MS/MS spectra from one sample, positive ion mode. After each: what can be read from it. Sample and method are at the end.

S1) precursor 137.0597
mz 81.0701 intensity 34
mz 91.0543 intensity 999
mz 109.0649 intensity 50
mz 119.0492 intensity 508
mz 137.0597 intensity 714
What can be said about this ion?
[M+H]+ of C8H8O2; best candidate, uncertain: Phenylacetic acid, O=C(O)Cc1ccccc1. Confidence 0.69. Retention 1.5 min.
Possible structures for C8H8O2 [M+H]+ (probability): Phenylacetic acid, O=C(O)Cc1ccccc1: 0.69 | 2'-Hydroxyacetophenone, CC(=O)c1ccccc1O: 0.05 | 3,4-Dihydroxystyrene, C=Cc1ccc(O)c(O)c1: 0.04 | other: 0.22
Annotated peaks: 91.0543 C7H7+ loss of CH2O2 | 109.0649 C7H9O+ loss of CO | 119.0492 C8H7O+ loss of H2O | 137.0597 C8H9O2+ precursor

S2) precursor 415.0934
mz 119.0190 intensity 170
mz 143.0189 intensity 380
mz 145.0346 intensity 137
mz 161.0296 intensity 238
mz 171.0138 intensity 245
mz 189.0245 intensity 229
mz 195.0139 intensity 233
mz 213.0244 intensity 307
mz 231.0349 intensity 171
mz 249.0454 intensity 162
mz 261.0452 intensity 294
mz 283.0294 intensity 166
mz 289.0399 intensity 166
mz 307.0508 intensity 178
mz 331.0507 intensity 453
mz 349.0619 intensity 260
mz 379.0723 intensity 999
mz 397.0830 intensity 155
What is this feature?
Neutral losses: H2O to 397.0830, 2 H2O to 379.0723. Formula candidates: C18H18F3N2O4S+, score 0.83; C18H20N2NaO6S+, score 0.10. Top candidate: [M+H]+ of C18H17F3N2O4S. If C18H18F3N2O4S+: fragment formulas: 397.0830 C18H16F3N2O3S+, 379.0723 C18H14F3N2O2S+, 349.0619 C17H12F3N2OS+, 331.0507 C17H10F3N2S+, 307.0508 C15H10F3N2S+. Retention 1.5 min.

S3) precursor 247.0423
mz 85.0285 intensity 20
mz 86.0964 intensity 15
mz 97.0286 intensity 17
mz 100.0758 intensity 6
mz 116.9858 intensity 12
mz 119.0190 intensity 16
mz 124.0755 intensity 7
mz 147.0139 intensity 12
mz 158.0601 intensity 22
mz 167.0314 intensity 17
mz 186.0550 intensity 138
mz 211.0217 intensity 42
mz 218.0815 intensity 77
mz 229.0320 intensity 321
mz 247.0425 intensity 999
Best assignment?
Likely formula C7H12O8 ([M+Na]+, ion C7H12NaO8+). Confidence 0.74. Retention 1.6 min.
Possible structures for C7H12O8 [M+Na]+ (probability): O=C(O)C1(O)OC(CO)C(O)C(O)C1O: 0.29 | other: 0.71
Annotated peaks: 85.0285 C4H5O2+ | 97.0286 C5H5O2+ | 167.0314 C6H8NaO4+ loss of CH4O4 | 229.0320 C7H10NaO7+ loss of H2O | 247.0425 C7H12NaO8+ precursor

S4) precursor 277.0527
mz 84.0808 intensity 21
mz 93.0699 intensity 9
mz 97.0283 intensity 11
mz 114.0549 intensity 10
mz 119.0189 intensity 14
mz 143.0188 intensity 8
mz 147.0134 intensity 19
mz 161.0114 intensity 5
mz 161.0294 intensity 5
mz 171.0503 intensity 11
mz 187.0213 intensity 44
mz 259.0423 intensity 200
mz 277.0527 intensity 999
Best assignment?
Neutral losses: H2O to 259.0423. Fragments with one fitting formula: 97.0283 C5H5O2+. Retention 1.6 min.

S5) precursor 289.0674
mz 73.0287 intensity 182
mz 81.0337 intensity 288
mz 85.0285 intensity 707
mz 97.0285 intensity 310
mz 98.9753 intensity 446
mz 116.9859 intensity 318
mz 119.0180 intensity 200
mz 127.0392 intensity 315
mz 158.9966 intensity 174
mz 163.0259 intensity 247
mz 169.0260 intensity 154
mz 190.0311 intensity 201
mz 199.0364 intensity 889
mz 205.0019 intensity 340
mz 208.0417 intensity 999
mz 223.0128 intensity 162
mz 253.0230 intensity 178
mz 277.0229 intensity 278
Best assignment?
Fragments with one fitting formula: 127.0392 C6H7O3+, 97.0285 C5H5O2+, 85.0285 C4H5O2+, 81.0337 C5H5O+, 73.0287 C3H5O2+. Retention 1.5 min.

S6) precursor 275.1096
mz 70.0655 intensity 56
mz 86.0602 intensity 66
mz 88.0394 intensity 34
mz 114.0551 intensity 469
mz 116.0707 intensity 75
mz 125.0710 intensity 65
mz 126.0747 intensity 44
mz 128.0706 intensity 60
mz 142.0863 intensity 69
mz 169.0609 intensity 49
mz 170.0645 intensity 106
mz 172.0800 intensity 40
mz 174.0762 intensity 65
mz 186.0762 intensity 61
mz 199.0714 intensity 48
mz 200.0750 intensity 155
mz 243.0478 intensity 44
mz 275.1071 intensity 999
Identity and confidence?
Fragments with one fitting formula: 142.0863 C7H12NO2+, 128.0706 C6H10NO2+, 125.0710 C6H9N2O+, 116.0707 C5H10NO2+, 114.0551 C5H8NO2+, 88.0394 C3H6NO2+, 70.0655 C4H8N+. Retention 1.6 min.

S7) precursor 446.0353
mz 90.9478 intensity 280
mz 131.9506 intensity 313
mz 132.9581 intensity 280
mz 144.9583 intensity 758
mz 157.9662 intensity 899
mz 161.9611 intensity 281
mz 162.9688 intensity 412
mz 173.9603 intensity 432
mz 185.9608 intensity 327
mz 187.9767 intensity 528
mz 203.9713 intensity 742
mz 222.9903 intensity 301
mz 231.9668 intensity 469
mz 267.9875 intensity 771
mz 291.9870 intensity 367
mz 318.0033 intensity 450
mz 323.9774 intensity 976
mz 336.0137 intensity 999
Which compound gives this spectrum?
Reads as inorganic or metal-containing ion. Confidence 0.80. Retention 1.5 min.

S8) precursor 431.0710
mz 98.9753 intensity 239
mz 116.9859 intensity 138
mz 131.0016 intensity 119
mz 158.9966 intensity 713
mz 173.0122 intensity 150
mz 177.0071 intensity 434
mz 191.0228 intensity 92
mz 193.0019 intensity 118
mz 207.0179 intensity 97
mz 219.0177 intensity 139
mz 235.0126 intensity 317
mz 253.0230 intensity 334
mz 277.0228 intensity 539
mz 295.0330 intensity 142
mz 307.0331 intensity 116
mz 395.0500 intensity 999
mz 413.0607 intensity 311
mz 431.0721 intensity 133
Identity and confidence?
Neutral losses: H2O to 413.0607, 2 H2O to 395.0500. Formula candidates: C10H25O14P2+, score 0.61; C11H19N4O12S+, score 0.09. Top candidate: [M+H]+ of C10H24O14P2. If C10H25O14P2+: main product ions: 413.0607 C10H23O13P2+, 395.0500 C10H21O12P2+, 307.0331 C7H17O9P2+, 295.0330 C6H17O9P2+, 277.0228 C6H15O8P2+, 253.0230 C4H15O8P2+, 235.0126 C4H13O7P2+, 219.0177 C4H13O6P2+, 207.0179 C3H13O6P2+, 193.0019 C2H11O6P2+, 191.0228 C3H13O5P2+, 177.0071 C2H11O5P2+, 173.0122 C3H11O4P2+, 158.9966 C2H9O4P2+, 131.0016 CH9O3P2+, 116.9859 H7O3P2+. Retention 1.5 min.

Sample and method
Source: Solanum lycopersicum
Acquired on: Q Exactive
Sample metadata: method: Scherzo column, positive ESI, Q Exactive; extract: methanol-water (1:1); time: 2 days post planting; material: Seedling
Data set: Tomato Endophyte Positive Mode
Accession: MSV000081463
